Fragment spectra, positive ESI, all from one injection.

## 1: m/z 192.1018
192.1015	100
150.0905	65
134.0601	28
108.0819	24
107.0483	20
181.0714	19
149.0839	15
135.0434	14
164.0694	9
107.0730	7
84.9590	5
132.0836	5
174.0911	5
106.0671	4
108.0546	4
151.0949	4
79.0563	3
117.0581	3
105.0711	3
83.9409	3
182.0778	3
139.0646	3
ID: Tentative composition C11H14NO2+. This spectrum alone may not be enough to confirm it. RT 2.9 min.
Peak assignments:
- 107.0483 = C7H7O+
- 107.0730 = C7H9N+•
- 134.0601 = C8H8NO+
- 135.0434 = C8H7O2+
- 149.0839 = C9H11NO+•
- 150.0905 = C9H12NO+
- 174.0911 = C11H12NO+
- 192.1015 = C11H14NO2+ (precursor)

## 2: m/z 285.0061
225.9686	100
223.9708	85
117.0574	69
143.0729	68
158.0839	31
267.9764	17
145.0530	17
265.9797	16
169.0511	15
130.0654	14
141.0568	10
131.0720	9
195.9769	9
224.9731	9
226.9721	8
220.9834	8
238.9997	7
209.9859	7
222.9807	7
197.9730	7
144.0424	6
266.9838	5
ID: Reads as metal adduct ion. RT 3.5 min.

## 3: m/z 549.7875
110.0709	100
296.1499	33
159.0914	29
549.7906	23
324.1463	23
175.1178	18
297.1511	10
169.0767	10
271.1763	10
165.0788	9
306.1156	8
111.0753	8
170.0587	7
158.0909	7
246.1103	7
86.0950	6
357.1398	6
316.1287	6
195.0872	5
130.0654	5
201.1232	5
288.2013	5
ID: By mass alone: 169.0767 C11H9N2+, 159.0914 C10H11N2+, 130.0654 C9H8N+, 110.0709 C5H8N3+. RT 3.6 min.

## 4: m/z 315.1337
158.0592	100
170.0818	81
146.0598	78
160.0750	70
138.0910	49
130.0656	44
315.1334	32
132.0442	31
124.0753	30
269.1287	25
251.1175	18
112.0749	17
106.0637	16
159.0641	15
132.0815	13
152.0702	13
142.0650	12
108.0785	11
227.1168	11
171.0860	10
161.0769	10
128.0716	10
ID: Ion C17H19N2O4+, likely [M+H]+ of C17H18N2O4; structure open. RT 3.7 min.
Peak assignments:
- 112.0749 = C6H10NO+
- 124.0753 = C7H10NO+
- 130.0656 = C9H8N+
- 132.0442 = C8H6NO+
- 132.0815 = C9H10N+
- 138.0910 = C8H12NO+
- 142.0650 = C10H8N+
- 146.0598 = C9H8NO+
- 152.0702 = C8H10NO2+
- 158.0592 = C10H8NO+
- 160.0750 = C10H10NO+
- 170.0818 = C8H12NO3+
- 227.1168 = C14H15N2O+
- 251.1175 = C16H15N2O+
- 269.1287 = C16H17N2O2+
- 315.1334 = C17H19N2O4+ (precursor)

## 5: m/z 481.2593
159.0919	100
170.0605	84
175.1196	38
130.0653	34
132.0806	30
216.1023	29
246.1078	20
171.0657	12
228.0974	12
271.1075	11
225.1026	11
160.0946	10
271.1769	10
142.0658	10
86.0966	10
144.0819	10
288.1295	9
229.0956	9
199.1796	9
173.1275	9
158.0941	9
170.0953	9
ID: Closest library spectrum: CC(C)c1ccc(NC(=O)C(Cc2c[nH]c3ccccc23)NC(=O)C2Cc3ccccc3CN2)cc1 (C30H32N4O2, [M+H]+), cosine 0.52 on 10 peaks; too weak to name it. By mass alone: 159.0919 C10H11N2+, 142.0658 C10H8N+, 132.0806 C9H10N+, 130.0653 C9H8N+, 86.0966 C5H12N+. RT 3.8 min.

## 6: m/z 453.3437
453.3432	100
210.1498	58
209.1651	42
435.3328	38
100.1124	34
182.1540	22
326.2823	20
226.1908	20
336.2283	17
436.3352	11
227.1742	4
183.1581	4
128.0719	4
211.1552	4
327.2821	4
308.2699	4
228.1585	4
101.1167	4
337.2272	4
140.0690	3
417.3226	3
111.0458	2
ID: The ion is C24H45N4O4+. Class: Lactams. RT 3.9 min.
Peak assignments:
- 100.1124 = C6H14N+
- 182.1540 = C11H20NO+
- 209.1651 = C12H21N2O+
- 226.1908 = C12H24N3O+
- 228.1585 = C12H22NO3+
- 308.2699 = C18H34N3O+
- 336.2283 = C18H30N3O3+
- 417.3226 = C24H41N4O2+
- 435.3328 = C24H43N4O3+
- 453.3432 = C24H45N4O4+ (precursor)

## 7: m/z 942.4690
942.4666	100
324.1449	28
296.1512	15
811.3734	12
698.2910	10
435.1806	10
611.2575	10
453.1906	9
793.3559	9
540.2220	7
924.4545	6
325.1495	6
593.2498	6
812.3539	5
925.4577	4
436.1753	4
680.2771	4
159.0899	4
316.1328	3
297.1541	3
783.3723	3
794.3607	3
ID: [M+H]+ of C43H63N11O13; probably CC(C)CC(NC(=O)C(CC(C)C)NC(=O)C(CO)NC(=O)C(C)NC(=O)C(CO)NC(=O)C(CCC(=O)O)NC(=O)C(Cc1c[nH]c2ccccc12)NC(=O)C(N)Cc1cnc[nH]1)C(=O)O or a near isomer. Class: Polypeptides. RT 4.0 min.
Structure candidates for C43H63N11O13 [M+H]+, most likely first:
- 73% CC(C)CC(NC(=O)C(CC(C)C)NC(=O)C(CO)NC(=O)C(C)NC(=O)C(CO)NC(=O)C(CCC(=O)O)NC(=O)C(Cc1c[nH]c2ccccc12)NC(=O)C(N)Cc1cnc[nH]1)C(=O)O
- 27% none of these
Peak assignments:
- 296.1512 = C16H18N5O+
- 812.3539 = C37H50N9O12+
- 924.4545 = C43H62N11O12+
- 942.4666 = C43H64N11O13+ (precursor)

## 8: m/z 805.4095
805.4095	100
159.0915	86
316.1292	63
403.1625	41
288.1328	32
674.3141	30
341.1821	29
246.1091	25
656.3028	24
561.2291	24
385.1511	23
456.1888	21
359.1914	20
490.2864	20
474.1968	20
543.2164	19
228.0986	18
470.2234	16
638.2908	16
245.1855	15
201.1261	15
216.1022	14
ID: Tentatively CC(C)CC(NC(=O)C(C)NC(=O)C(CO)NC(=O)C(CC(C)C)NC(=O)C(Cc1c[nH]c2ccccc12)NC(=O)C(CCC(=O)O)NC(=O)C(N)CO)C(=O)O or a related isomer (C37H56N8O12, [M+H]+). Class: Polypeptides. RT 4.2 min.
Peak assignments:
- 159.0915 = C10H11N2+
- 201.1261 = C12H15N3+•
- 216.1022 = C13H14NO2+
- 245.1855 = C12H25N2O3+
- 288.1328 = C13H16N6O2+•
- 561.2291 = C25H33N6O9+
- 638.2908 = C30H44N3O12+
- 656.3028 = C31H42N7O9+
- 805.4095 = C37H57N8O12+ (precursor)

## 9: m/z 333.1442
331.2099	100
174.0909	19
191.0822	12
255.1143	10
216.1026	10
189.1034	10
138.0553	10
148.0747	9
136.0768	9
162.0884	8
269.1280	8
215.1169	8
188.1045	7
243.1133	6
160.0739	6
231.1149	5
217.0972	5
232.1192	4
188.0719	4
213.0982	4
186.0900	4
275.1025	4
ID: Likely calcium adduct ion: CaC11H25N4O5+. RT 4.3 min.

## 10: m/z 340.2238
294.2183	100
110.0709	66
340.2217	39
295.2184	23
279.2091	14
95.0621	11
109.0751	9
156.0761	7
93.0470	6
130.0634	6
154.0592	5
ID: Ranked ion formulas (unconfirmed): C17H30N3O4+ (49% of fragment height). Top candidate: [M+H]+ of C17H29N3O4. If C17H30N3O4+: assigned ions: 294.2183 C16H28N3O2+, 156.0761 C6H10N3O2+, 110.0709 C5H8N3+, 109.0751 C6H9N2+. Precursor loses CH2O2 to 294.2183. RT 4.3 min.

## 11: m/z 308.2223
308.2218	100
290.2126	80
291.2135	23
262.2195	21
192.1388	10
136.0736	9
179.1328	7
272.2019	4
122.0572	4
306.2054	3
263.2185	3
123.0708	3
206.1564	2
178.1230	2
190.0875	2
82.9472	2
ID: Ion C18H30NO3+, likely [M+H]+ of C18H29NO3; structure open. This scan alone may not settle the call. RT 4.7 min.
Structure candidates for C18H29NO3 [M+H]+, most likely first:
- 5% 1-hydroxy-12-(5-hydroxy-6-methylpyridin-2-yl)dodecan-6-one, Cc1nc(CCCCCCC(=O)CCCCCO)ccc1O
- 3% 12-(4-hydroxyanilino)dodecanoic acid, O=C(O)CCCCCCCCCCCNc1ccc(O)cc1
- 3% O=C(O)CC1(CN2CC3(CCCCC3)CC2=O)CCCCC1
- 89% none of these
Peak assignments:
- 192.1388 = C12H18NO+
- 272.2019 = C18H26NO+
- 290.2126 = C18H28NO2+
- 308.2218 = C18H30NO3+ (precursor)

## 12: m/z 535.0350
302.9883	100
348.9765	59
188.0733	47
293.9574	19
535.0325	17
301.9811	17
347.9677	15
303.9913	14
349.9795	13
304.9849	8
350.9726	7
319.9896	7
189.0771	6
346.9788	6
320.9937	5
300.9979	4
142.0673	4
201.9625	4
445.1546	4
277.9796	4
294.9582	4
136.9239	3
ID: Ranked ion formulas (unconfirmed): C14H21N2O16P2+ (94% of fragment height). RT 4.7 min.

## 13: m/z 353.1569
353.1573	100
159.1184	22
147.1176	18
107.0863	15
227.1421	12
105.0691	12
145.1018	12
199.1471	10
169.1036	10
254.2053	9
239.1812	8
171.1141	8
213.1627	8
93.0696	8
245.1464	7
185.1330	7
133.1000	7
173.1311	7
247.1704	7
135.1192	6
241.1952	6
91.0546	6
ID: By mass alone: 93.0696 C7H9+, 91.0546 C7H7+. RT 5.7 min.

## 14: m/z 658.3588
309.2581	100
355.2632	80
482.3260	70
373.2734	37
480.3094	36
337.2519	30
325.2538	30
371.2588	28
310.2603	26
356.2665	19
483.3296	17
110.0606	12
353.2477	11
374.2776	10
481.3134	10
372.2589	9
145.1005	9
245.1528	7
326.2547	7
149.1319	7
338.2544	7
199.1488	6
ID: Ion C36H52NO10+, likely [M+H]+ of C36H51NO10; structure open. This scan alone may not settle the call. RT 5.8 min.
Structure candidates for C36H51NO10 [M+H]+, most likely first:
- 12% CC(CCC(=O)Nc1ccc(OC2OC(C(=O)O)C(O)C(O)C2O)cc1)C1CCC2C3CCC4CC(O)CCC4(C)C3CC(=O)C12C (in silico)
- 88% none of these
Peak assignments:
- 110.0606 = C6H8NO+
- 145.1005 = C11H13+
- 149.1319 = C11H17+
- 199.1488 = C15H19+
- 245.1528 = C16H21O2+
- 309.2581 = C23H33+
- 325.2538 = C23H33O+
- 337.2519 = C24H33O+
- 353.2477 = C24H33O2+
- 355.2632 = C24H35O2+
- 371.2588 = C24H35O3+
- 373.2734 = C24H37O3+
- 480.3094 = C30H42NO4+
- 482.3260 = C30H44NO4+

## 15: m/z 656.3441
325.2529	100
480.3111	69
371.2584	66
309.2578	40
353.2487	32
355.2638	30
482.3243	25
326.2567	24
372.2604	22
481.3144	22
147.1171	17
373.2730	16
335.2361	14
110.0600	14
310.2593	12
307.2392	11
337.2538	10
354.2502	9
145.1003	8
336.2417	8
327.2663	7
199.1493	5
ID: Precursor loses C6H8O6 to 480.3111. By mass alone: 147.1171 C11H15+, 110.0600 C6H8NO+. RT 5.8 min.

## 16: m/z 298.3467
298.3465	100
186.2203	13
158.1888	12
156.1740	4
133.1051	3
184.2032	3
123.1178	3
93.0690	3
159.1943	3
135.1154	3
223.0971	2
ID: The ion is C20H44N+. This scan alone may not settle the call. RT 7.3 min.

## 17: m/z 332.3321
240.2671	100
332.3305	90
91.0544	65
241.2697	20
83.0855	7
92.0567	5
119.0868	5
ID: By mass alone: 91.0544 C7H7+, 83.0855 C6H11+. RT 7.6 min.

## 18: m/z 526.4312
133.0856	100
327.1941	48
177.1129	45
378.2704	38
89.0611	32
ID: Ion C27H60NO8+, likely [M+NH4]+ of C27H56O8; structure open. Class: Organooxygen compounds. RT 8.1 min.
Structure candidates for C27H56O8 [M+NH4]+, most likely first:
- 11% CCCCCCCCCCCCCOCCOCCOCCOCCOCCOCCOCCO
- 89% none of these

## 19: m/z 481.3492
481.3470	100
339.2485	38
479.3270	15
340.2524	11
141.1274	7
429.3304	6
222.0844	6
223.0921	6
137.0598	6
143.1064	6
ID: By mass alone: 143.1064 C8H15O2+, 141.1274 C9H17O+. RT 8.2 min.

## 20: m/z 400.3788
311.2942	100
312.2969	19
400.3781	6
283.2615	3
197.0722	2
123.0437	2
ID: Tentative composition C24H50NO3+. RT 8.2 min.
Structure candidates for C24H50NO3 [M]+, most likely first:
- 45% 2-hydroxyethyl-dimethyl-(2-octadecanoyloxyethyl)azanium, CCCCCCCCCCCCCCCCCC(=O)OCC[N+](C)(C)CCO
- 55% none of these
Peak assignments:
- 311.2942 = C20H39O2+
- 400.3781 = C24H50NO3+ (precursor)

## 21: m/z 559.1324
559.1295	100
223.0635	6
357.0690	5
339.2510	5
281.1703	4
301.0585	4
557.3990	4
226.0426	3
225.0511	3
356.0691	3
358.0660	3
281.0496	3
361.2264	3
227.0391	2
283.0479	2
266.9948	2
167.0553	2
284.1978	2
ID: Reads as siloxane background ion. This scan alone may not settle the call. RT 9.0 min.

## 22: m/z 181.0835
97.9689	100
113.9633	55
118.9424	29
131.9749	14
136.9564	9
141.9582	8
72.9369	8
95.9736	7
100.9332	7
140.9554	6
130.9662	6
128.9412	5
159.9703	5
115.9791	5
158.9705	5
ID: Reads as inorganic or metal-containing ion. RT 13.7 min.

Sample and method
Sample origin: Homo sapiens
MS platform: maXis
Preparation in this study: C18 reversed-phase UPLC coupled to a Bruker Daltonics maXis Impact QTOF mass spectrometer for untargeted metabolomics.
Method: C18 RP-UPLC, Bruker maXis Impact
Dataset: ONR Fecal match - ONR Plasma match
Tags: human feces, human plasma
